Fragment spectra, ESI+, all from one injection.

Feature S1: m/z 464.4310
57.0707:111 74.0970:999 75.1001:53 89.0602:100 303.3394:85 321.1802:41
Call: Fragments with one fitting formula: 89.0602 C4H9O2+, 74.0970 C4H12N+. No confident formula. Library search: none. Retention 11.3 min.

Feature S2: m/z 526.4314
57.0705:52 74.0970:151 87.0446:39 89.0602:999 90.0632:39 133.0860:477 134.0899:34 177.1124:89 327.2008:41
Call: Tentative composition C27H60NO8+. (p = 0.62). Retention 11.3 min.
Candidates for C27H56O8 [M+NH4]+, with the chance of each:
- CCCCCCCCCCCCCOCCOCCOCCOCCOCCOCCOCCO (0.24)
- CC(C)CCCCCCCCCCOCCOCCOCCOCCOCCOCCOCCO (0.03)
- CCCCCCCCCCCC(C)OCCOCCOCCOCCOCCOCCOCCO (in silico) (0.03)
- something else (0.70)
Peak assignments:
- 57.0705 C4H9+

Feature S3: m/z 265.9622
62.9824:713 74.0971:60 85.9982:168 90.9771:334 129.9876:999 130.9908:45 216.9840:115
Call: Reads as inorganic or metal-containing ion. (p = 0.80). Retention 11.3 min.

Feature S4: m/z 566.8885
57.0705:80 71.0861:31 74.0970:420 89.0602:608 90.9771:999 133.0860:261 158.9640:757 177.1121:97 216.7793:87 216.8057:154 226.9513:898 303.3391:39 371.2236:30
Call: Reads as inorganic or metal-containing ion. (p = 0.80). Retention 11.3 min.

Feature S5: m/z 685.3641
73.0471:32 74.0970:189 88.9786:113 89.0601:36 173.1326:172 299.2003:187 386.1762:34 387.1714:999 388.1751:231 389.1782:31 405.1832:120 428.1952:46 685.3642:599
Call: Fragments with one fitting formula: 173.1326 C13H17+, 74.0970 C4H12N+. No confident formula. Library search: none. Retention 11.3 min.

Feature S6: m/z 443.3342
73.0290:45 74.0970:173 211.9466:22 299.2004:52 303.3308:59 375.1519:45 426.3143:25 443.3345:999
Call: Ion formula C23H48NaO6+; adduct and structure open. This ion alone may not settle the call. Retention 11.3 min.

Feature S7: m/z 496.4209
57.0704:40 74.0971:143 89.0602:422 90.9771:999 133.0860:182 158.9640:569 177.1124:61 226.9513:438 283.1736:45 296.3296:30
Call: Tentative composition C26H58NO7+. Some main peaks are unassigned, so the spectrum may be mixed. Retention 11.3 min.

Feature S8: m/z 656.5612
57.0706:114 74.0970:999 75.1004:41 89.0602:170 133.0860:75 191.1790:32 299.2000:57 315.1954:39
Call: Fragments with one fitting formula: 89.0602 C4H9O2+, 74.0970 C4H12N+. Tentative formulas, best first: C42H74NO4+, score 0.87. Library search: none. Retention 11.3 min.

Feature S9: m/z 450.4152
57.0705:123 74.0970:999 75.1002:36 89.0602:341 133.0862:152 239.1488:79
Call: Tentative composition C25H56NO5+. (p = 0.66). Retention 11.4 min.
Peak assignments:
- 57.0705 C4H9+

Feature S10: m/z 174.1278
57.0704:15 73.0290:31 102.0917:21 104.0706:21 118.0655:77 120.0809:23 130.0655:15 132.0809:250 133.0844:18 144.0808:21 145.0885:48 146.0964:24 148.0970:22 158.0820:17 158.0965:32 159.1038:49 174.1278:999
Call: [M+H]+ of C12H15N, probably 2,2,4-Trimethyl-1,2-dihydroquinoline, CC1=CC(C)(C)Nc2ccccc21. Likely class: Quinolines and derivatives. (p = 0.84). Retention 11.4 min.
Candidates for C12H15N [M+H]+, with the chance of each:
- 2,2,4-Trimethyl-1,2-dihydroquinoline, CC1=CC(C)(C)Nc2ccccc21 (0.84)
- something else (0.16)
Peak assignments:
- 174.1278 precursor
- 159.1038 C11H13N+•
- 158.0965 C11H12N+ (CH4 lost)
- 146.0964 C10H12N+ (C2H4 lost)
- 145.0885 C10H11N+•
- 144.0808 C10H10N+ (C2H6 lost)
- 132.0809 C9H10N+ (C3H6 lost)
- 130.0655 C9H8N+ (C3H8 lost)
- 120.0809 C8H10N+ (C4H6 lost)
- 118.0655 C8H8N+ (C4H8 lost)
- 57.0704 C4H9+ (C8H7N lost)

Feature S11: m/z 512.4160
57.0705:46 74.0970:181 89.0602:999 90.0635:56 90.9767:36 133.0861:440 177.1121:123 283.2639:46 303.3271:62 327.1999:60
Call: [M+NH4]+ of C26H54O8; a weak lead is Dodecylheptaglycol, CCCCCCCCCCCCOCCOCCOCCOCCOCCOCCOCCO or something close to it. Likely class: Organooxygen compounds. (p = 0.58). Retention 11.4 min.
Candidates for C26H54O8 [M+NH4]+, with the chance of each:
- Dodecylheptaglycol, CCCCCCCCCCCCOCCOCCOCCOCCOCCOCCOCCO (0.58)
- something else (0.42)
Peak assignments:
- 177.1121 C8H17O4+
- 89.0602 C4H9O2+
- 57.0705 C4H9+

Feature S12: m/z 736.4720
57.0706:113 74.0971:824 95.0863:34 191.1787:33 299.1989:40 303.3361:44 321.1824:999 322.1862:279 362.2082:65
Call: Fragments with one fitting formula: 74.0971 C4H12N+. Tentative formulas, best first: C37H67N3NaO10+, score 0.10. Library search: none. Retention 11.4 min.

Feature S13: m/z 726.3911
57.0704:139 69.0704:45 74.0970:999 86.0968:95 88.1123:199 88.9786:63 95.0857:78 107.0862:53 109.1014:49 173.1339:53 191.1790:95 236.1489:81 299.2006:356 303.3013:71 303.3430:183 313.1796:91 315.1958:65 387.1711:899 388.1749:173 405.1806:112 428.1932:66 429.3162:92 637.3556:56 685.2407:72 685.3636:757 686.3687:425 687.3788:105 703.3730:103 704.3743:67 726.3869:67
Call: Fragments with one fitting formula: 107.0862 C8H11+, 95.0857 C7H11+, 88.1123 C5H14N+, 86.0968 C5H12N+, 74.0970 C4H12N+, 57.0704 C4H9+. No confident formula. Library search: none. Retention 11.4 min.

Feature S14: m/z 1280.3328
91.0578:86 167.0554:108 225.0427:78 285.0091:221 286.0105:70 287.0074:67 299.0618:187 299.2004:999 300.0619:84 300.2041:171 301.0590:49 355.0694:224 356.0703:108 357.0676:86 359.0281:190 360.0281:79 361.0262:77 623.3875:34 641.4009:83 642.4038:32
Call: Reads as siloxane background ion. (p = 0.95). Retention 11.4 min.

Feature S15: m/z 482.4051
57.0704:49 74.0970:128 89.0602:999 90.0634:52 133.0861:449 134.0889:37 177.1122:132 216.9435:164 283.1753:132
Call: Ion C25H56NO7+, likely [M+NH4]+ of C25H52O7; structure open. Likely class: Organooxygen compounds. (p = 0.89). Retention 11.4 min.
Candidates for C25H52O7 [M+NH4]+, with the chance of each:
- CCCCCCCCCCCCCOCCOCCOCCOCCOCCOCCO (0.28)
- CCCCCCCCCCCC(C)OCCOCCOCCOCCOCCOCCO (in silico) (0.06)
- something else (0.66)
Peak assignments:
- 283.1753 C12H27O7+ (C13H29N lost)
- 57.0704 C4H9+

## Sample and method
Source given for the study: environmental samples
Instrument: Q Exactive HF
Preparation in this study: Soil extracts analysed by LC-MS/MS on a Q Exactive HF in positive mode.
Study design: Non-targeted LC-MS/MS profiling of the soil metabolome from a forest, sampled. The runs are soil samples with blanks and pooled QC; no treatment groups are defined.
Method: positive mode LC-MS/MS, Q Exactive HF
Material: forest soil
Setting: forest
Dataset: Tuebingen Forest Soil Meta-Metabolome
